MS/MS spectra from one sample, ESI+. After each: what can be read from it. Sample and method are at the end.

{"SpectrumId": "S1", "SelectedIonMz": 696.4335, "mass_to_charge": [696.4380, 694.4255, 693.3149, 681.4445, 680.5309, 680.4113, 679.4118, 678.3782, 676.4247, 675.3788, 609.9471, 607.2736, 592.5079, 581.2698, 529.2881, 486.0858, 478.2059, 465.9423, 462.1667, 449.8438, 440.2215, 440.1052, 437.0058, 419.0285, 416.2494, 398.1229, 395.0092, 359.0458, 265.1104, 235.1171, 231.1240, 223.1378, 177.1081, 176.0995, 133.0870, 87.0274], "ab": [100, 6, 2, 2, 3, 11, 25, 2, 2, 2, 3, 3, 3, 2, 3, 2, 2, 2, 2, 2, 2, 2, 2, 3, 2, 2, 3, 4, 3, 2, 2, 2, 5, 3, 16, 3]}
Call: Fragment formulas: 680.4113 C29H62NO16+, 679.4118 C30H63O16+, 231.1240 C11H19O5+, 133.0870 C6H13O3+. Best ion formula, uncertain: C30H66NO16+. Elutes at 184 s.

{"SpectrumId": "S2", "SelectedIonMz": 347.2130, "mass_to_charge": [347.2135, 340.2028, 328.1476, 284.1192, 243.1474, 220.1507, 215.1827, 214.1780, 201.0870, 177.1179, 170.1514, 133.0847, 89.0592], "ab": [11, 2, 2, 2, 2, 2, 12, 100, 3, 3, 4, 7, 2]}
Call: Best ion formula, uncertain: C16H31N2O6+. A better scan would help confirm this. Elutes at 186 s.
Candidates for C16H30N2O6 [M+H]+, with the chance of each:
- CCCCCCCC(=O)NCCN(CCOCC(=O)O)CC(=O)O (36%)
- other (64%)

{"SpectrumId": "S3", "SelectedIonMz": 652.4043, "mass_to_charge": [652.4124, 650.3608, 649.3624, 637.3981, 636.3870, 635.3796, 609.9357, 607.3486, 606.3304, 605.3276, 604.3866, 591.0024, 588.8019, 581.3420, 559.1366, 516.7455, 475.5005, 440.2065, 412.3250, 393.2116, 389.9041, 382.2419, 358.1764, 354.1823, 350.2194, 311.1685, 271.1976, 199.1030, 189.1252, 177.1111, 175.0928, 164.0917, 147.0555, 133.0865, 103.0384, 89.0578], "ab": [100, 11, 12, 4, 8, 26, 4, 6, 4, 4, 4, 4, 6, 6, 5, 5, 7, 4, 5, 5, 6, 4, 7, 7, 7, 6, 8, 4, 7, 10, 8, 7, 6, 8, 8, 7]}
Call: Best ion formula, uncertain: C28H62NO15+. A better scan would help confirm this. Elutes at 183 s.

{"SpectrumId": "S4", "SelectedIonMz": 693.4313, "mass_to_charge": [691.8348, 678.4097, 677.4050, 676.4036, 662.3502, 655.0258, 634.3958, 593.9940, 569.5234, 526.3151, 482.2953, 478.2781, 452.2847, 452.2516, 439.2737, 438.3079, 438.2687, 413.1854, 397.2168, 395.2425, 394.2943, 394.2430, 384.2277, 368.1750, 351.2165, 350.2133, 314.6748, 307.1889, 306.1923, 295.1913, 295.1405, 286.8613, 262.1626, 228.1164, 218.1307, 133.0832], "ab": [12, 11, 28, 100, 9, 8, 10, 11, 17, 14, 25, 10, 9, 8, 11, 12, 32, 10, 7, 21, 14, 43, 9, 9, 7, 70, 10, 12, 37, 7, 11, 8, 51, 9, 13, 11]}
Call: Tentative formulas, best first: C37H61N2O10+ 0.31. Neutral losses: NH3 to 676.4036. Elutes at 180 s.

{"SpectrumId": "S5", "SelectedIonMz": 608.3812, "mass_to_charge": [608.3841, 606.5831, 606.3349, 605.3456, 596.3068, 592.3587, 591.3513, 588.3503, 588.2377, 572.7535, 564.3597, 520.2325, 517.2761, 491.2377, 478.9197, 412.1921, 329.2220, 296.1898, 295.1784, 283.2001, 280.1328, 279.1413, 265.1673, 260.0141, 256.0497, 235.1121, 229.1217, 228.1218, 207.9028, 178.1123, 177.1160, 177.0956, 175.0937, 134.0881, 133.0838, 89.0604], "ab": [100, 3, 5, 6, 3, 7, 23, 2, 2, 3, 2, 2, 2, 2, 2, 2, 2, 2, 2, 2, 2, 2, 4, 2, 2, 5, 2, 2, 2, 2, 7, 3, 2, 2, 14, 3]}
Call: Assigned ions: 592.3587 C25H54NO14+, 591.3513 C26H55O14+, 329.2220 C25H29+, 280.1328 C18H18NO2+, 235.1121 C17H15O+, 89.0604 C4H9O2+. Best ion formula, uncertain: C26H58NO14+. Elutes at 178 s.

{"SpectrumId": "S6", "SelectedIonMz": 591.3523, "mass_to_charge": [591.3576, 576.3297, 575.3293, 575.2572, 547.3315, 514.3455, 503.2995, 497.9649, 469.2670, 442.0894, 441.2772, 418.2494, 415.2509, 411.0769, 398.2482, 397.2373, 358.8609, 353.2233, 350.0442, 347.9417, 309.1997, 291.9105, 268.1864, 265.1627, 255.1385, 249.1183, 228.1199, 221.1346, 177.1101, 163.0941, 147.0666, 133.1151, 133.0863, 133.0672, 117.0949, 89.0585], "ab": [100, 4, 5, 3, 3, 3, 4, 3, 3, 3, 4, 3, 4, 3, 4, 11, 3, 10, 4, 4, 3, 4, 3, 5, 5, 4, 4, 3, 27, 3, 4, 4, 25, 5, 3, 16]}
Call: Peaks explained: 177.1101 C8H17O4+, 133.0863 C6H13O3+, 89.0585 C4H9O2+. [M+H]+ of C26H54O14; probably HO-PEG13-OH, OCCOCCOCCOCCOCCOCCOCCOCCOCCOCCOCCOCCOCCO or a near isomer. Elutes at 177 s.
Candidates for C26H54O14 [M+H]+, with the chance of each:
- HO-PEG13-OH, OCCOCCOCCOCCOCCOCCOCCOCCOCCOCCOCCOCCOCCO (43%)
- other (57%)

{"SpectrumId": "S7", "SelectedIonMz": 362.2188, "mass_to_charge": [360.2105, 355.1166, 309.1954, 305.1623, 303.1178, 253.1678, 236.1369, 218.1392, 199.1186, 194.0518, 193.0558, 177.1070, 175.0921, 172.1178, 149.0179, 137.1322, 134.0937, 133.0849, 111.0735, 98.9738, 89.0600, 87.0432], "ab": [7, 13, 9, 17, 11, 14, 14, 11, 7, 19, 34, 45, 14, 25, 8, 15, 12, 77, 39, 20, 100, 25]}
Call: Small ions: 89.0600 C4H9O2+, 87.0432 C4H7O2+. Elutes at 189 s.

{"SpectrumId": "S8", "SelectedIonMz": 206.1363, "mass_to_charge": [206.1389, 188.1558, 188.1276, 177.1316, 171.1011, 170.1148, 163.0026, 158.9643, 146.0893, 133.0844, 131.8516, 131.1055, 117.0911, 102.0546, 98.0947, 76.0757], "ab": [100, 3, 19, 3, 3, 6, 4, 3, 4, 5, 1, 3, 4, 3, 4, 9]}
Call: Likely Dexpanthenol, CC(C)(CO)C(O)C(=O)NCCCO (C9H19NO4, [M+H]+). A better scan would help confirm this. Elutes at 184 s.
Candidates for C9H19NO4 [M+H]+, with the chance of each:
- Dexpanthenol, CC(C)(CO)C(O)C(=O)NCCCO (78%)
- other (22%)

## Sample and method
Sample origin: Homo sapiens
Mass spectrometer: maXis
Preparation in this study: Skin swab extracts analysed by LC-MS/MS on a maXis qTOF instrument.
Material: skin swab extract
Project: skin swabs
Tags: skin swabs, lesions
